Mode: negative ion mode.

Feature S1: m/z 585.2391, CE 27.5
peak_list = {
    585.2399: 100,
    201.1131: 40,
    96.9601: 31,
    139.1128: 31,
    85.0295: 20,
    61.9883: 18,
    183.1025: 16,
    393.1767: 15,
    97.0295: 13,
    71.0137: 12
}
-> Low-mass fragments fit 139.1128 C9H15O-, 97.0295 C5H5O2-, 85.0295 C4H5O2-, 71.0137 C3H3O2-.

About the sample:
Study organism: Bassia scoparia
Acquired on: Q Exactive
Project: Reference metabolome of Bassia scoparia, several tissues, redundant spectra removed
